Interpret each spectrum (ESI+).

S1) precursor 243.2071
243.210(60)
227.183(169)
226.180(1000) (C13H24NO2+ loss of NH3)
226.160(43)
180.177(186)
173.135(84)
163.148(118) (C12H19+ loss of CH8N2O2)
125.097(58) (C8H13O+ loss of C5H14N2O)
109.102(54) (C8H13+ loss of C5H14N2O2)
107.087(64) (C8H11+ loss of C5H16N2O2)
97.101(107) (C7H13+ loss of C6H14N2O2)
95.087(73) (C7H11+ loss of C6H16N2O2)
83.086(64) (C6H11+ loss of C7H16N2O2)
81.071(109) (C6H9+ loss of C7H18N2O2)
Call: Ion C13H27N2O2+, likely [M+H]+ of C13H26N2O2; structure open. (p = 0.86). RT = 197 s.
Structure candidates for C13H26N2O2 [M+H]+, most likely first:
0.39 tridecanediamide, NC(=O)CCCCCCCCCCCC(N)=O
0.61 none of these

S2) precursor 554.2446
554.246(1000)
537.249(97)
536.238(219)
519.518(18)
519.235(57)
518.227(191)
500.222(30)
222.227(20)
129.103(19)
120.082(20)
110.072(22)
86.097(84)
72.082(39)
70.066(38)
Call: Mass differences fit 2 H2O to 518.227. Low-mass fragments fit 129.103 C6H13N2O+, 120.082 C8H10N+, 86.097 C5H12N+, 72.082 C4H10N+, 70.066 C4H8N+. Commonly read as 86.097 (leucine or isoleucine immonium), 70.066 (proline immonium), though other structures fit. RT = 196 s

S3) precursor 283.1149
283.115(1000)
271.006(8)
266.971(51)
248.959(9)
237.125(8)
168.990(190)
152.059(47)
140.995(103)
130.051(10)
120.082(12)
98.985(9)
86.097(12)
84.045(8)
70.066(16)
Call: Low-mass fragments fit 70.066 C4H8N+. RT = 127 s

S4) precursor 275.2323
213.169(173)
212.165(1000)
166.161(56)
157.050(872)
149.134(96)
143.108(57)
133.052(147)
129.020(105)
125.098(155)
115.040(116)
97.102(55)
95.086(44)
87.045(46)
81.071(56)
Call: Low-mass fragments fit 97.102 C7H13+. RT = 209 s

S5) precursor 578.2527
226.155(262) (C11H20N3O2+)
187.110(179) (C11H13N3+•)
143.083(184)
129.102(995) (C6H13N2O+)
120.082(162) (C8H10N+)
110.072(128) (C5H8N3+)
103.040(107) (C4H7O3+)
102.056(152) (C4H8NO2+)
86.097(386) (C5H12N+)
84.081(698) (C5H10N+)
84.045(127) (C4H6NO+)
72.081(1000) (C4H10N+)
70.065(706) (C4H8N+)
60.045(136) (C2H6NO+)
Call: Best ion formula, uncertain: C23H40N5O10S+. This spectrum alone may not be enough to confirm it. (p = 0.54). RT = 148 s

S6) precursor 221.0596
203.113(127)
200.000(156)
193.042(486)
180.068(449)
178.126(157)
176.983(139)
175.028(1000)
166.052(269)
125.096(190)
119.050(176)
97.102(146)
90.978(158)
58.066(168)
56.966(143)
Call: Low-mass fragments fit 97.102 C7H13+, 58.066 C3H8N+. RT = 172 s

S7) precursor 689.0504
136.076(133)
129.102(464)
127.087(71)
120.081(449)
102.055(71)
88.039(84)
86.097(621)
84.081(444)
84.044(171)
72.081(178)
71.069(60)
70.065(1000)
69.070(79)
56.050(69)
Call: Low-mass fragments fit 120.081 C8H10N+, 102.055 C4H8NO2+, 88.039 C3H6NO2+, 86.097 C5H12N+, 84.081 C5H10N+, 84.044 C4H6NO+, 72.081 C4H10N+, 70.065 C4H8N+, 69.070 C5H9+, 56.050 C3H6N+. Commonly read as 120.081 (phenylalanine immonium), 84.081 (lysine or pipecolate immonium), 84.044 (glutamate or glutamine fragment), though other structures fit. RT = 194 s

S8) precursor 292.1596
292.157(1000) (precursor)
268.894(104)
233.088(270)
131.054(322)
120.081(94) (C8H10N+ loss of C5H16O4S)
111.091(57)
104.062(65)
103.058(715) (C5H11S+ loss of C8H15NO4)
86.097(106) (C5H12N+)
85.029(485) (C4H5O2+)
84.081(94) (C5H10N+)
75.026(847) (C3H7S+)
72.082(54) (C4H10N+)
60.081(73) (C3H10N+)
Call: Best ion formula, uncertain: C13H26NO4S+. (p = 0.76). RT = 127 s

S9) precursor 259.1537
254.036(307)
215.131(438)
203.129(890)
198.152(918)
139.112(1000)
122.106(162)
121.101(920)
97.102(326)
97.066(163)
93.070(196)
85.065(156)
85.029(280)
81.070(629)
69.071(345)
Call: Mass differences fit C6H10O5 to 97.102. Low-mass fragments fit 121.101 C9H13+, 97.102 C7H13+, 97.066 C6H9O+, 93.070 C7H9+, 85.029 C4H5O2+, 81.070 C6H9+, 69.071 C5H9+. RT = 185 s

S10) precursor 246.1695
240.914(60)
176.159(56)
176.112(91)
170.120(295)
164.076(80)
133.033(65)
124.089(1000)
123.081(63) (C8H11O+ loss of C4H13NO3)
121.102(61)
107.086(85) (C8H11+ loss of C4H13NO4)
87.879(63)
85.029(107) (C4H5O2+ loss of C8H19NO2)
81.070(61) (C6H9+ loss of C6H15NO4)
57.071(77) (C4H9+ loss of C8H15NO4)
Call: Best ion formula, uncertain: C12H24NO4+. (p = 0.76). RT = 178 s

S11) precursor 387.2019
387.200(666) (precursor)
227.130(225)
213.112(405) (C11H17O4+ loss of C8H14O4)
189.113(356) (C9H17O4+ loss of C10H14O4)
175.097(579) (C8H15O4+)
157.088(237)
143.071(727) (C7H11O3+)
125.096(440) (C8H13O+)
111.080(602) (C7H11O+)
97.101(465) (C7H13+)
97.066(325) (C6H9O+)
83.086(1000) (C6H11+)
69.070(537) (C5H9+)
55.055(234) (C4H7+)
Call: Best ion formula, uncertain: C19H31O8+. (p = 0.88). RT = 216 s

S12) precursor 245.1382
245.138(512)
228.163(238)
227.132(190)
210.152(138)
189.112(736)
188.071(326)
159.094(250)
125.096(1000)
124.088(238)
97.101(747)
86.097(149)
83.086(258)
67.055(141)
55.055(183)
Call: Mass differences fit C6H10O5 to 83.086. Low-mass fragments fit 97.101 C7H13+, 86.097 C5H12N+, 83.086 C6H11+, 67.055 C5H7+, 55.055 C4H7+. RT = 157 s

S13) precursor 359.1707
359.170(594) (precursor)
213.112(439) (C11H17O4+ loss of C6H10O4)
175.097(806) (C8H15O4+ loss of C9H12O4)
157.086(275) (C8H13O3+)
147.065(261) (C6H11O4+)
129.092(163)
129.055(670) (C6H9O3+)
111.081(664) (C7H11O+)
111.044(822) (C6H7O2+)
101.060(675) (C5H9O2+)
83.086(1000) (C6H11+)
83.049(244) (C5H7O+)
69.070(244) (C5H9+)
55.055(391) (C4H7+)
Call: Best ion formula, uncertain: C17H27O8+. (p = 0.78). RT = 189 s

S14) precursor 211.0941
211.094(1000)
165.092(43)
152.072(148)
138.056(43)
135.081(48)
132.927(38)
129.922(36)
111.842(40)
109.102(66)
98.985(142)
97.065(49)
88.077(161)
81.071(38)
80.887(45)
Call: The ion is C9H16NaO4+. Another ion of the same compound would help confirm this. RT = 171 s

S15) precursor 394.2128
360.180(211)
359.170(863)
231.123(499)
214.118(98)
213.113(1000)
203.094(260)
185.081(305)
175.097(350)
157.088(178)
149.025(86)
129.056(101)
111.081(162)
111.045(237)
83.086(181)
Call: Low-mass fragments fit 111.081 C7H11O+, 83.086 C6H11+. RT = 190 s

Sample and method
Sample origin: Mus musculus
MS platform: Q-Exactive
Preparation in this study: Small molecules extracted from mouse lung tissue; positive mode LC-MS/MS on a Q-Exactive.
Material: lung tissue
Genotype: LDLR knockout
Latitude and longitude as deposited: 32.84 N, 117.26 W
Medium: high-fat diet
Time: 8 weeks
Treatment: air control
Method: positive mode LC-MS/MS, Q-Exactive
Setting: On counter
Project: Mouse Lung Tissue Extract
Accession: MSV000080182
